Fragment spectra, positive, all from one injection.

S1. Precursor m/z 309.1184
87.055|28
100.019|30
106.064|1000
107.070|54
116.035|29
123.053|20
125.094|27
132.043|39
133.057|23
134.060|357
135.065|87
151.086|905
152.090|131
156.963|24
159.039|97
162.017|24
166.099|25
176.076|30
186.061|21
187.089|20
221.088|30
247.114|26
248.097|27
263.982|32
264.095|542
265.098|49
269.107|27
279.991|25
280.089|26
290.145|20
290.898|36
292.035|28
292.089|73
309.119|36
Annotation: Formula candidates: C13H17N4O5+, score 0.52. The first would be C13H16N4O5 as [M+H]+. Under C13H17N4O5+: assigned ions: 292.089 C13H14N3O5+, 264.095 C12H14N3O4+, 159.039 C5H7N2O4+, 151.086 C8H11N2O+, 134.060 C8H8NO+, 106.064 C7H8N+. Neutral losses: CH3NO to 264.095. tR 1.8 min.

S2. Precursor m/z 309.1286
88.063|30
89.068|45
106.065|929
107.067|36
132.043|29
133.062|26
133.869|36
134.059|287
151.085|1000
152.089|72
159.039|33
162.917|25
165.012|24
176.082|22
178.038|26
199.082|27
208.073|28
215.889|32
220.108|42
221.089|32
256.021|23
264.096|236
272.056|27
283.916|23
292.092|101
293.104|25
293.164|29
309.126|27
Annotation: Formula candidates: C11H21N2O8+, score 0.23. Small ions: 106.065 C7H8N+. tR 1.8 min.

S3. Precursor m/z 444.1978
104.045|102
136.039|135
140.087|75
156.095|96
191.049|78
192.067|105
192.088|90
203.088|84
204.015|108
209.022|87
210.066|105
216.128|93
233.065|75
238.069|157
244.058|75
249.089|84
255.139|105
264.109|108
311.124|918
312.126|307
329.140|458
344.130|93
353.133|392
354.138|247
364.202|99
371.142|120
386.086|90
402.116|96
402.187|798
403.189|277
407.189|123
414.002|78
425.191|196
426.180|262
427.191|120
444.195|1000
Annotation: Neutral losses: C2H2O to 402.187, C3H9NO2 to 353.133. tR 1.8 min.

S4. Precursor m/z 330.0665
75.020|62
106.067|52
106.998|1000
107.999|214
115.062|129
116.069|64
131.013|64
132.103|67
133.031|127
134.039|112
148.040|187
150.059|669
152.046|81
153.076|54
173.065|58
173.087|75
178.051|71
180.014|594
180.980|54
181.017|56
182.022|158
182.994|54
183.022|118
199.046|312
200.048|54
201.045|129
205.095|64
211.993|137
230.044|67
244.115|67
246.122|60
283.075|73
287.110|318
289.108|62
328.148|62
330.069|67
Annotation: Small ions: 116.069 C5H10NO2+. tR 1.8 min.

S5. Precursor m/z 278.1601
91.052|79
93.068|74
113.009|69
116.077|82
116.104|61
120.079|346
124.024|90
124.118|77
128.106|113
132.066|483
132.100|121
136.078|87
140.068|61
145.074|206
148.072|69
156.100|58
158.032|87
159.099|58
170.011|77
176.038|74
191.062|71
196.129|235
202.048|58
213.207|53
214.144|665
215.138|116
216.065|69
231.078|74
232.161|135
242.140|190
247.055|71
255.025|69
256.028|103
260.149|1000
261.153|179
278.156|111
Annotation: Neutral losses: H2O to 260.149, CH2O2 + H2O to 214.144. tR 1.9 min.

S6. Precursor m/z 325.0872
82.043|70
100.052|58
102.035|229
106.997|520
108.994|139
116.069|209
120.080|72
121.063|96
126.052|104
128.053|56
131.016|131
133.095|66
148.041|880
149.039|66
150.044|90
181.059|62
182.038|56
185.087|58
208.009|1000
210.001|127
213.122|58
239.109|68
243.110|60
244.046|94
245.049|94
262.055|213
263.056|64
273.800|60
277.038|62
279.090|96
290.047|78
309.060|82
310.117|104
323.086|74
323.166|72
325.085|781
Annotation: Small ions: 120.080 C8H10N+. tR 2.0 min.

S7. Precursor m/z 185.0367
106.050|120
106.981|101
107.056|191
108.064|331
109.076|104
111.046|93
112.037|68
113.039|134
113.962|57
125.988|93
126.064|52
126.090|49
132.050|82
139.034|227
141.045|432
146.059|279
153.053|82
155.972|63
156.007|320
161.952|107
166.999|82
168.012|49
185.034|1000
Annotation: Small ions: 109.076 C6H9N2+, 106.050 C3H8NO3+. tR 2.0 min.

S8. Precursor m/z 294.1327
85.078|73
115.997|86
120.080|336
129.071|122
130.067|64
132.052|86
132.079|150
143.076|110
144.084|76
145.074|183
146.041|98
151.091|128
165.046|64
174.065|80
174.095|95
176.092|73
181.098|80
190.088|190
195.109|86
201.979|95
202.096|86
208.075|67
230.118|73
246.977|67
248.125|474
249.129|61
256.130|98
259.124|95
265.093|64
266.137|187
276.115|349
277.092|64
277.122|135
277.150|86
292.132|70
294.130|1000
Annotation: Best ion formula, uncertain: C15H20NO5+. Another ion of the same compound would help confirm this. tR 2.0 min.

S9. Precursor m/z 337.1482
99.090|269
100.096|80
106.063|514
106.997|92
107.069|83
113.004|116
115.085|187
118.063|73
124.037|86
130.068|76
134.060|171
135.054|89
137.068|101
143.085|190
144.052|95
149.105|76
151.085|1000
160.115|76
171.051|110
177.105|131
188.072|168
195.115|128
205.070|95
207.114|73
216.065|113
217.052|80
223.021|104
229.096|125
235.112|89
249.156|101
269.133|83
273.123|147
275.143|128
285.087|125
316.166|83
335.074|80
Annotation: Small ions: 143.085 C11H11+, 99.090 C5H11N2+. tR 2.1 min.

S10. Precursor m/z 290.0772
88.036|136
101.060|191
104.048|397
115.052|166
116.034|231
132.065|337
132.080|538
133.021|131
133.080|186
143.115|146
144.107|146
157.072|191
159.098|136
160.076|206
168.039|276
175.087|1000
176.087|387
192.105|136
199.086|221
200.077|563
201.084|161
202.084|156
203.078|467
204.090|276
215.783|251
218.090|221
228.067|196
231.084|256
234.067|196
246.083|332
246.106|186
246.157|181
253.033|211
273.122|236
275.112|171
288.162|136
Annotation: Formula candidates: C13H12N3O5+, score 0.23. Small ions: 168.039 C6H6N3O3+, 132.080 C9H10N+, 132.065 C5H10NO3+, 116.034 C4H6NO3+, 101.060 C5H9O2+. tR 2.2 min.

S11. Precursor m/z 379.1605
95.086|39
99.091|1000 "C5H11N2+"
100.077|151
106.065|611 "C7H8N+"
115.019|46
115.085|222
117.101|58 "C5H13N2O+"
120.049|49
120.081|99
132.042|42
143.080|103 "C6H11N2O2+"
148.074|800 "C9H10NO+"
149.079|62
151.087|41 "C8H11N2O+"
176.071|392 "C10H10NO2+"
184.041|44
191.078|48
192.101|86 "C11H14NO2+"
193.096|872 "C10H13N2O2+"
194.102|171
235.109|46
239.053|48
248.140|142 "C15H20O3+•"
250.086|44 "C16H12NO2+"
260.099|42
276.131|67
293.124|48 "C13H17N4O4+"
317.159|367 "C16H21N4O3+"
318.162|52
319.175|39
329.099|41
337.031|46
343.047|42
353.042|42
360.155|64
364.117|39
Annotation: Best ion formula, uncertain: C17H23N4O6+. tR 2.2 min.

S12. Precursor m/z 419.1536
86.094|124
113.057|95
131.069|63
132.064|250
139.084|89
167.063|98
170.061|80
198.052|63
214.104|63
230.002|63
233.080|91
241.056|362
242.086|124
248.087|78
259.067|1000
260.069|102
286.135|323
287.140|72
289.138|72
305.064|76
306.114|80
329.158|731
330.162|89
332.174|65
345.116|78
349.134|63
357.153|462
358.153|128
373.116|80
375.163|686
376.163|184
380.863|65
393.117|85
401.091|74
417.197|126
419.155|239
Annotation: Neutral losses: CO2 to 375.163. Small ions: 132.064 C5H10NO3+. tR 2.2 min.

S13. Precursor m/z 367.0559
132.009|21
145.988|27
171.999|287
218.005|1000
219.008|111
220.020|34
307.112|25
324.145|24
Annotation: Formula candidates: C16H13F2N2O4S+, score 0.09. tR 2.2 min.

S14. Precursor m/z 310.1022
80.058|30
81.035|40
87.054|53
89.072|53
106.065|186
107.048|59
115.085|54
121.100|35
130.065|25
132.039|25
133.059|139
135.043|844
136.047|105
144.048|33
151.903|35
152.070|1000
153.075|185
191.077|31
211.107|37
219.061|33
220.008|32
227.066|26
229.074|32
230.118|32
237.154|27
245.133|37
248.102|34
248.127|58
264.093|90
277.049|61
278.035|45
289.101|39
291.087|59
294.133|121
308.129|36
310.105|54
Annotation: Formula candidates: C13H16N3O6+, score 0.35. Small ions: 115.085 C5H11N2O+, 106.065 C7H8N+, 87.054 C3H7N2O+. tR 2.2 min.

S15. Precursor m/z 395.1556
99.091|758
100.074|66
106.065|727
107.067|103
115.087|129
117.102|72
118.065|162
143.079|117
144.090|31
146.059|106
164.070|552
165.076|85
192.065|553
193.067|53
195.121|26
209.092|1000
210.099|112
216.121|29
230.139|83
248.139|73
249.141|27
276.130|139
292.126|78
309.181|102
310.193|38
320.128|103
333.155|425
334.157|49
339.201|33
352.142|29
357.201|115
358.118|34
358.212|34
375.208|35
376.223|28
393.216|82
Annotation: Formula candidates: C17H23N4O7+, score 0.16. Small ions: 118.065 C8H8N+, 117.102 C5H13N2O+, 115.087 C5H11N2O+, 106.065 C7H8N+, 99.091 C5H11N2+. tR 2.3 min.

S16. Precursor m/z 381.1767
91.054|23
99.091|531 "C5H11N2+"
100.075|68 "C5H10NO+"
100.094|27
106.064|417 "C7H8N+"
107.066|26
115.085|107 "C5H11N2O+"
117.102|110 "C5H13N2O+"
132.079|23
143.081|55 "C6H11N2O2+"
150.091|462 "C9H12NO+"
151.094|49
177.102|25
178.086|207 "C10H12NO2+"
193.098|46
195.112|1000 "C10H15N2O2+"
196.115|90
221.090|57 "C11H13N2O3+"
248.138|149 "C13H18N3O2+"
249.140|21
276.132|106 "C14H18N3O3+"
292.126|40
317.159|22
319.177|275 "C16H23N4O3+"
320.122|34
320.175|42
337.183|20
381.172|21 "C17H25N4O6+ (precursor)"
Annotation: Best ion formula, uncertain: C17H25N4O6+. This scan alone may not settle the call. tR 2.3 min.
Possible structures for C17H24N4O6 [M+H]+ (probability): O=C1CCC(C(=O)NCC(=O)N2CCCC2C(=O)N2CCCC2C(=O)O)N1 (in silico) 0.12; other 0.88

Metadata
Source: Homo sapiens
MS platform: maXis impact HD
Study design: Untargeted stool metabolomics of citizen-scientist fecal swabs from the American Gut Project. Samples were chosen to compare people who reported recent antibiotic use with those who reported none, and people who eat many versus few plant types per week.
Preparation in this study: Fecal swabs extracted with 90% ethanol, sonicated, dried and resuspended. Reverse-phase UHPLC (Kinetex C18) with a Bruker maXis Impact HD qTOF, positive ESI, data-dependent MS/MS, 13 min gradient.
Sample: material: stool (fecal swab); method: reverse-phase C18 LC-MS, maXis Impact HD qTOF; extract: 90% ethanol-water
Dataset: American Gut Phase 1 - Metabolomics
Tags: human, stool, fecal, metabolome
